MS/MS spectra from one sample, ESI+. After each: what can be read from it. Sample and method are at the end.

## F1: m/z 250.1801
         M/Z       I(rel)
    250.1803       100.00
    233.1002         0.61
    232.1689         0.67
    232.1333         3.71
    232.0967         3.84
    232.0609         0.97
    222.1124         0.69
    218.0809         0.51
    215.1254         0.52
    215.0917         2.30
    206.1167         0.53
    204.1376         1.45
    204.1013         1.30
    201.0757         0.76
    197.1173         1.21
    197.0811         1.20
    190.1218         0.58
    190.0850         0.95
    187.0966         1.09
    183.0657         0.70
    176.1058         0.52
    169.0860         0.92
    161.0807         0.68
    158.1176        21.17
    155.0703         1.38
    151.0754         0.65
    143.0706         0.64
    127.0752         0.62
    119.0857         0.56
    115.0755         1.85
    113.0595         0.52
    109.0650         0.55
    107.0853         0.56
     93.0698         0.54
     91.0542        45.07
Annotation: The ion is C15H24NO2+. This scan alone may not settle the call. Confidence 0.95. It comes off at 3.6 min.
Peaks: 250.1803 C15H24NO2+ precursor; 158.1176 C8H16NO2+; 115.0755 C6H11O2+; 91.0542 C7H7+

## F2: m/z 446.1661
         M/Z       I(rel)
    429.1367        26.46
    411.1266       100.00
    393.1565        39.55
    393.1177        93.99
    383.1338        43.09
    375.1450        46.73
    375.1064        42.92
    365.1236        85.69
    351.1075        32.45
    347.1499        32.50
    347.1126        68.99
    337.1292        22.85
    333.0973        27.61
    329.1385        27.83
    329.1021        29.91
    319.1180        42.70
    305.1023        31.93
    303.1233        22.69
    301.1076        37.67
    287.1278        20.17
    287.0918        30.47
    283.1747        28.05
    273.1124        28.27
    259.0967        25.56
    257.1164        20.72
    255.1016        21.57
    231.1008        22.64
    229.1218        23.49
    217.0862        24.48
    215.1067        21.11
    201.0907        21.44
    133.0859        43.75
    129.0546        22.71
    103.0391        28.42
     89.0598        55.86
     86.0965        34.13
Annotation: The ion is C19H28NO11+. Confidence 0.95. It comes off at 3.6 min.
Peaks: 393.1177 C19H21O9+; 383.1338 C18H23O9+; 375.1064 C19H19O8+; 365.1236 C18H21O8+; 351.1075 C17H19O8+; 347.1126 C18H19O7+; 337.1292 C17H21O7+; 333.0973 C17H17O7+; 329.1021 C18H17O6+; 319.1180 C17H19O6+; 305.1023 C16H17O6+; 303.1233 C17H19O5+; 301.1076 C17H17O5+; 287.1278 C17H19O4+; 287.0918 C16H15O5+; 273.1124 C16H17O4+; 257.1164 C16H17O3+; 255.1016 C16H15O3+; 231.1008 C14H15O3+; 229.1218 C15H17O2+; 217.0862 C13H13O3+; 215.1067 C14H15O2+; 201.0907 C13H13O2+; 133.0859 C6H13O3+; 129.0546 C6H9O3+; 103.0391 C4H7O3+; 89.0598 C4H9O2+

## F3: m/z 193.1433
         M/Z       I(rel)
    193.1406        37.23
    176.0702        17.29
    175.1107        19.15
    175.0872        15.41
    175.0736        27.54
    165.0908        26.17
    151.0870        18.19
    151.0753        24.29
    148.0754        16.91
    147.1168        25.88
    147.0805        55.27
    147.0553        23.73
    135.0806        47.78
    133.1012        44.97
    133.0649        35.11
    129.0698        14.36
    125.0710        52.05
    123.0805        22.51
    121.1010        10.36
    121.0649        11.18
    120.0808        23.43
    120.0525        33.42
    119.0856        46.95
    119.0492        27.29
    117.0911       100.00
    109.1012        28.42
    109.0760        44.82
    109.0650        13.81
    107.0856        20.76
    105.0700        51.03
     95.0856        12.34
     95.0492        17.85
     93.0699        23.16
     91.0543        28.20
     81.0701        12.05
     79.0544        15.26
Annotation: Low-mass fragments fit 120.0808 C8H10N+, 117.0911 C6H13O2+, 109.0760 C6H9N2+. Possible markers: 120.0808 (phenylalanine immonium). It comes off at 3.6 min.

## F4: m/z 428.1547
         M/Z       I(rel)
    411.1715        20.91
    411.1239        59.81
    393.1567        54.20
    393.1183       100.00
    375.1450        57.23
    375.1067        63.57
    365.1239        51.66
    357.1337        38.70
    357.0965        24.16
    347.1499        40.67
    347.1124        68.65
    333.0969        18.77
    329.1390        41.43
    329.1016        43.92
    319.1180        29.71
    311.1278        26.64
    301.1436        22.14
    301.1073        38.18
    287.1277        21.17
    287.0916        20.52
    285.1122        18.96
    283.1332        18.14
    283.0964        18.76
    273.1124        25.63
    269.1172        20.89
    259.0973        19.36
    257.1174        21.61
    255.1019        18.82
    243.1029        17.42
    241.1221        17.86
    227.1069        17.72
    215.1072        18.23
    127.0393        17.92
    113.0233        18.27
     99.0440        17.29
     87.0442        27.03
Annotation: C19H26NO10+; most likely C19H22O10 as [M+NH4]+. No structure assigned. Confidence 0.89. It comes off at 3.6 min.
Peaks: 393.1183 C19H21O9+; 375.1067 C19H19O8+; 365.1239 C18H21O8+; 357.0965 C19H17O7+; 347.1124 C18H19O7+; 333.0969 C17H17O7+; 329.1016 C18H17O6+; 319.1180 C17H19O6+; 301.1436 C18H21O4+; 301.1073 C17H17O5+; 287.1277 C17H19O4+; 287.0916 C16H15O5+; 285.1122 C17H17O4+; 283.1332 C18H19O3+; 283.0964 C17H15O4+; 273.1124 C16H17O4+; 269.1172 C17H17O3+; 259.0973 C15H15O4+; 257.1174 C16H17O3+; 255.1019 C16H15O3+; 241.1221 C16H17O2+; 227.1069 C15H15O2+; 215.1072 C14H15O2+; 127.0393 C6H7O3+; 113.0233 C5H5O3+; 99.0440 C5H7O2+; 87.0442 C4H7O2+

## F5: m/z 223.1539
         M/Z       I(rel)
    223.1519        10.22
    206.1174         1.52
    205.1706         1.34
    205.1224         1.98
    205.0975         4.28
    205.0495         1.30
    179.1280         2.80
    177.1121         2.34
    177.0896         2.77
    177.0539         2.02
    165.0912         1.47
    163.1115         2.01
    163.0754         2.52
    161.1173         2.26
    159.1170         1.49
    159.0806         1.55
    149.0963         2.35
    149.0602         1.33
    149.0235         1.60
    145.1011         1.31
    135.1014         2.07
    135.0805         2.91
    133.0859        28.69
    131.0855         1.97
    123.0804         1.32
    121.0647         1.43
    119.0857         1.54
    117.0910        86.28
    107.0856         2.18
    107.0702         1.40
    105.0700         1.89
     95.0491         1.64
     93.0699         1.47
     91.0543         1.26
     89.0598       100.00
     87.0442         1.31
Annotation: Tentatively 3,6,9,12-Tetraoxatetradecan-1-ol, CCOCCOCCOCCOCCO (C10H22O5, [M+H]+). Confidence 0.58. It comes off at 3.6 min.
Ranked candidates for C10H22O5 [M+H]+: 0.58 3,6,9,12-Tetraoxatetradecan-1-ol, CCOCCOCCOCCOCCO; 0.42 not listed
Peaks: 223.1519 C10H23O5+ precursor; 133.0859 C6H13O3+; 117.0910 C6H13O2+; 89.0598 C4H9O2+

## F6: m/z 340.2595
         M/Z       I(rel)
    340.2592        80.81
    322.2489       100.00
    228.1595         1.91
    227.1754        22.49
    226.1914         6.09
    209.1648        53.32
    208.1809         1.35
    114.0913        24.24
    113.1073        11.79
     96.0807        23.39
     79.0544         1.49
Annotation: Likely O=C1CCCCCNC(=O)CCCCCNC(=O)CCCCCN1 (C18H33N3O3, [M+H]+). Confidence 0.75. It comes off at 3.7 min.
Ranked candidates for C18H33N3O3 [M+H]+: 0.75 O=C1CCCCCNC(=O)CCCCCNC(=O)CCCCCN1; 0.25 not listed
Peaks: 340.2592 C18H34N3O3+ precursor; 322.2489 C18H32N3O2+; 227.1754 C12H23N2O2+; 226.1914 C12H24N3O+; 209.1648 C12H21N2O+; 114.0913 C6H12NO+; 113.1073 C6H13N2+; 96.0807 C6H10N+

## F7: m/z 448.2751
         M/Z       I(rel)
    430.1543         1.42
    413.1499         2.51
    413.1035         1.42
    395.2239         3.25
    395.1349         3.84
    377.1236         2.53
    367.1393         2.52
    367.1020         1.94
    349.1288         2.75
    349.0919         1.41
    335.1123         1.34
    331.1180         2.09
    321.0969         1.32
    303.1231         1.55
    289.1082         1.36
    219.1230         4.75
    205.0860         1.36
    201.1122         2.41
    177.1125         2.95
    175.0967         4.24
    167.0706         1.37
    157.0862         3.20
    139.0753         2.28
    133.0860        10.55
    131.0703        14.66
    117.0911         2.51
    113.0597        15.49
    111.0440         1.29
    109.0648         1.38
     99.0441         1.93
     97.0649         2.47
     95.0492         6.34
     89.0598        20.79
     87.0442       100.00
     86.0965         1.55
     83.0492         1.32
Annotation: Tentatively OCCOCCOCC(O)COCCOCCOCC(O)COCCOCCO or a related isomer (C18H38O11, [M+NH4]+). Confidence 0.51. It comes off at 3.7 min.
Peaks: 219.1230 C10H19O5+; 175.0967 C8H15O4+; 133.0860 C6H13O3+; 131.0703 C6H11O3+; 113.0597 C6H9O2+; 95.0492 C6H7O+; 89.0598 C4H9O2+; 87.0442 C4H7O2+

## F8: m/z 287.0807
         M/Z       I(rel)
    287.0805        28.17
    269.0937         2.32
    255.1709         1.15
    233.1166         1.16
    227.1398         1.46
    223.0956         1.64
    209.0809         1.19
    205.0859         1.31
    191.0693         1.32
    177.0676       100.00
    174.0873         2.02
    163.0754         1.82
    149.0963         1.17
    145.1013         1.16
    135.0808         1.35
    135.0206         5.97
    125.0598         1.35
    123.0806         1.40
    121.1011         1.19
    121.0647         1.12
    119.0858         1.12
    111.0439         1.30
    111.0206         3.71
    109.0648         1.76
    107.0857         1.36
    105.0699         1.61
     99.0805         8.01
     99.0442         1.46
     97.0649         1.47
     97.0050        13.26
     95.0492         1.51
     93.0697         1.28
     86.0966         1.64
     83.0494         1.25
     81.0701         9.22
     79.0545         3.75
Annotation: Likely CCC1(COP(C)(=O)OC)COP(C)(=O)OC1 (C9H20O6P2, [M+H]+). Likely class: Organooxygen compounds. Confidence 0.76. It comes off at 3.7 min.
Ranked candidates for C9H20O6P2 [M+H]+: 0.76 CCC1(COP(C)(=O)OC)COP(C)(=O)OC1; 0.24 not listed
Peaks: 287.0805 C9H21O6P2+ precursor; 177.0676 C7H14O3P+ from *CC1(CC)COP(C)(=O)OC1; 135.0206 C4H8O3P+; 99.0805 C6H11O+; 97.0050 CH6O3P+; 81.0701 C6H9+

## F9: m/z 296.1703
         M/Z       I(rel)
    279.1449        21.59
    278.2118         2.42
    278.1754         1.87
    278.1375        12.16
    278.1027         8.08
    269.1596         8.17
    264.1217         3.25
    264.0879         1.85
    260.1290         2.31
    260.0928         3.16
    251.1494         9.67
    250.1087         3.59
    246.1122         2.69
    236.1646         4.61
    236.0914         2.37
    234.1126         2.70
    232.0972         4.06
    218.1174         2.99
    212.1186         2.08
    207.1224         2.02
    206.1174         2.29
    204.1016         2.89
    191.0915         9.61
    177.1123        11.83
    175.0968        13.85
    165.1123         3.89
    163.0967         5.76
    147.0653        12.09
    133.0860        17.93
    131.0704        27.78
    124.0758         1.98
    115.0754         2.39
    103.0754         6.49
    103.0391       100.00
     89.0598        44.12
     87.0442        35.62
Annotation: Tentatively 1,4,7,10,13,16-hexaoxacyclooctadecan-2-one, O=C1COCCOCCOCCOCCOCCO1 (C12H22O7, [M+NH4]+). Confidence 0.65. It comes off at 3.7 min.
Ranked candidates for C12H22O7 [M+NH4]+: 0.65 1,4,7,10,13,16-hexaoxacyclooctadecan-2-one, O=C1COCCOCCOCCOCCOCCO1; 0.35 not listed
Peaks: 279.1449 C12H23O7+; 269.1596 C11H25O7+; 251.1494 C11H23O6+; 191.0915 C8H15O5+; 177.1123 C8H17O4+; 175.0968 C8H15O4+; 163.0967 C7H15O4+; 147.0653 C6H11O4+; 133.0860 C6H13O3+; 131.0704 C6H11O3+; 103.0754 C5H11O2+; 103.0391 C4H7O3+; 89.0598 C4H9O2+; 87.0442 C4H7O2+

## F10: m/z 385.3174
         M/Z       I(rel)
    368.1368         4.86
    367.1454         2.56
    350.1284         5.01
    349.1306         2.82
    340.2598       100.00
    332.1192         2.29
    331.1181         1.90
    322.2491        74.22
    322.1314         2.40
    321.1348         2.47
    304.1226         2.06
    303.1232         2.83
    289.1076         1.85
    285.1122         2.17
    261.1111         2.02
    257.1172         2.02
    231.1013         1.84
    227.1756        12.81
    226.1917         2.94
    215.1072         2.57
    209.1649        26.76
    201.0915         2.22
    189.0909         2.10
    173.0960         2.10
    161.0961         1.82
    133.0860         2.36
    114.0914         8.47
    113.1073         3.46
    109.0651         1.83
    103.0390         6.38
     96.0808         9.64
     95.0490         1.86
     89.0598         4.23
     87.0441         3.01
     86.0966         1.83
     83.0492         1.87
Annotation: Neutral losses: C2H7N to 340.2598. Low-mass fragments fit 114.0914 C6H12NO+, 103.0390 C4H7O3+, 96.0808 C6H10N+. Ranked ion formulas (unconfirmed): C20H41N4O3+, score 0.40. It comes off at 3.8 min.

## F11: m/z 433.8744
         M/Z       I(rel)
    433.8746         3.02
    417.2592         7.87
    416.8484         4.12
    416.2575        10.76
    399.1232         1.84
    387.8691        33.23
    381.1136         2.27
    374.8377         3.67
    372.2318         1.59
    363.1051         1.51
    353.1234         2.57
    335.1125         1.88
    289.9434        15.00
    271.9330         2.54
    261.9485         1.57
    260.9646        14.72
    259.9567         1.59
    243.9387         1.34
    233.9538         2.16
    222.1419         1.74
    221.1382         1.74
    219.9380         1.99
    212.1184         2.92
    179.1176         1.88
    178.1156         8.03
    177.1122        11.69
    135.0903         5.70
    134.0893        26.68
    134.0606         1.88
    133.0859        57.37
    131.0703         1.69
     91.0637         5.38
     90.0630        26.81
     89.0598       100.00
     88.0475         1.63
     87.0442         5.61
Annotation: Reads as inorganic or metal-containing ion. This scan alone may not settle the call. Confidence 0.78. It comes off at 3.8 min.

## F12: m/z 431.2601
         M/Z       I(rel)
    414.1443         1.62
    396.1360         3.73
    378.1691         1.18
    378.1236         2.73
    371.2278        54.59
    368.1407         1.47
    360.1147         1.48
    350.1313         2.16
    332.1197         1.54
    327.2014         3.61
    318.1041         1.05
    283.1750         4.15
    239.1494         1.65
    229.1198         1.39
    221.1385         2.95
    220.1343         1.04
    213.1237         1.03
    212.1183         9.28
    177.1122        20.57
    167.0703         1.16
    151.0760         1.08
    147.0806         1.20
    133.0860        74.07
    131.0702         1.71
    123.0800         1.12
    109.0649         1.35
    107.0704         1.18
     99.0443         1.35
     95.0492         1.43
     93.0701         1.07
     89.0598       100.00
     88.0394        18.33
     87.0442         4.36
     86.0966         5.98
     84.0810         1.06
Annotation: C17H39N2O10+; most likely C17H35NO10 as [M+NH4]+. No structure assigned. Confidence 0.80. It comes off at 3.9 min.
Ranked candidates for C17H35NO10 [M+NH4]+: 0.22 NC(=O)OCCOCCOCCOCCOCCOCCOCCOCCO (in silico); 0.78 not listed
Peaks: 371.2278 C16H35O9+; 283.1750 C12H27O7+; 177.1122 C8H17O4+; 133.0860 C6H13O3+; 89.0598 C4H9O2+; 88.0394 C3H6NO2+; 87.0442 C4H7O2+; 86.0966 C5H12N+

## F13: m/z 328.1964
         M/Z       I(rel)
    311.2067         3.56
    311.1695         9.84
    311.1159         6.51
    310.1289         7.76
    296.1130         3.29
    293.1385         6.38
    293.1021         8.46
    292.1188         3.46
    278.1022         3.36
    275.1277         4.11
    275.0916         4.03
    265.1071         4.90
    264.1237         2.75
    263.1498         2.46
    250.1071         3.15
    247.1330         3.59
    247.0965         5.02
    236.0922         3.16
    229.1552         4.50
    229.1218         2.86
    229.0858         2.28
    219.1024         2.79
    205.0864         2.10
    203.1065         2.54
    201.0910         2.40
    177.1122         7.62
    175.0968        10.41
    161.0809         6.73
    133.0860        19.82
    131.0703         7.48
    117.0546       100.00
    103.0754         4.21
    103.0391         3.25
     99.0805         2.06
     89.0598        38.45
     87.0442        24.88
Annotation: Tentatively COC(=O)COCCOCCOCCOCCOCCO or a related isomer (C13H26O8, [M+NH4]+). Confidence 0.52. It comes off at 3.9 min.
Ranked candidates for C13H26O8 [M+NH4]+: 0.24 COC(=O)COCCOCCOCCOCCOCCO; 0.76 not listed
Peaks: 311.1695 C13H27O8+; 177.1122 C8H17O4+; 175.0968 C8H15O4+; 161.0809 C7H13O4+; 133.0860 C6H13O3+; 131.0703 C6H11O3+; 117.0546 C5H9O3+; 103.0754 C5H11O2+; 89.0598 C4H9O2+; 87.0442 C4H7O2+

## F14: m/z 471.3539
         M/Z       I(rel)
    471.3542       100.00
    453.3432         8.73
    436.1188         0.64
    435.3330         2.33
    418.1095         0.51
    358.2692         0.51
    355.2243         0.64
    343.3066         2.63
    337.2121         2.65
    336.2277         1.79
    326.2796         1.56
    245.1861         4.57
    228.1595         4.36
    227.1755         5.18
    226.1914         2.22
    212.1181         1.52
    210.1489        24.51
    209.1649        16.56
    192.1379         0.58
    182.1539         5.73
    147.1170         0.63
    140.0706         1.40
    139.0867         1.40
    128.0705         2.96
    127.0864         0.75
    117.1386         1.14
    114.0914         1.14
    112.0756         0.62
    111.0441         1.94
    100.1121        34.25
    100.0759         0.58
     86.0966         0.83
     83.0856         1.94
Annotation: Tentatively NCCCCCCNC(=O)CCCCC(=O)NCCCCCCNC(=O)CCCCC(=O)O or a related isomer (C24H46N4O5, [M+H]+). Confidence 0.52. It comes off at 3.9 min.
Ranked candidates for C24H46N4O5 [M+H]+: 0.40 NCCCCCCNC(=O)CCCCC(=O)NCCCCCCNC(=O)CCCCC(=O)O; 0.60 not listed
Peaks: 471.3542 C24H47N4O5+ precursor; 453.3432 C24H45N4O4+; 435.3330 C24H43N4O3+; 343.3066 C18H39N4O2+; 326.2796 C18H36N3O2+; 245.1861 C12H25N2O3+; 228.1595 C12H22NO3+; 227.1755 C12H23N2O2+; 226.1914 C12H24N3O+; 212.1181 C13H14N3+; 210.1489 C12H20NO2+; 209.1649 C12H21N2O+; 182.1539 C11H20NO+; 140.0706 C7H10NO2+; 139.0867 C7H11N2O+; 128.0705 C6H10NO2+; 111.0441 C6H7O2+; 100.1121 C6H14N+; 83.0856 C6H11+

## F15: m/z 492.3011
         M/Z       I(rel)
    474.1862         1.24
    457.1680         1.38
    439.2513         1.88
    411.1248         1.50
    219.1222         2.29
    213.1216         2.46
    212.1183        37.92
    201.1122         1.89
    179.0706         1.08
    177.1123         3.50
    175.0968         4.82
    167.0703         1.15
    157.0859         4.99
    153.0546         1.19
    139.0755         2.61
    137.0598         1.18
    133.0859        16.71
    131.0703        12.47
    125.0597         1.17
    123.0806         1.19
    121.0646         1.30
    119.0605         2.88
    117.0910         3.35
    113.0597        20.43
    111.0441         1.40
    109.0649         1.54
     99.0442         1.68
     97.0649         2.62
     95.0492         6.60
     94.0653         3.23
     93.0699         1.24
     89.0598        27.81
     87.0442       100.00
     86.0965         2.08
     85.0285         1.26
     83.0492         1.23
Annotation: Tentatively OCCOCCOCCOCCOCCOOCCOCCOCCOCCOCCO or a related isomer (C20H42O12, [M+NH4]+). Confidence 0.52. It comes off at 3.9 min.
Ranked candidates for C20H42O12 [M+NH4]+: 0.19 OCCOCCOCCOCCOCCOOCCOCCOCCOCCOCCO; 0.81 not listed
Peaks: 175.0968 C8H15O4+; 157.0859 C8H13O3+; 133.0859 C6H13O3+; 131.0703 C6H11O3+; 113.0597 C6H9O2+; 95.0492 C6H7O+; 89.0598 C4H9O2+; 87.0442 C4H7O2+

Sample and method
Source given for the study: environmental samples
MS platform: Q Exactive
Study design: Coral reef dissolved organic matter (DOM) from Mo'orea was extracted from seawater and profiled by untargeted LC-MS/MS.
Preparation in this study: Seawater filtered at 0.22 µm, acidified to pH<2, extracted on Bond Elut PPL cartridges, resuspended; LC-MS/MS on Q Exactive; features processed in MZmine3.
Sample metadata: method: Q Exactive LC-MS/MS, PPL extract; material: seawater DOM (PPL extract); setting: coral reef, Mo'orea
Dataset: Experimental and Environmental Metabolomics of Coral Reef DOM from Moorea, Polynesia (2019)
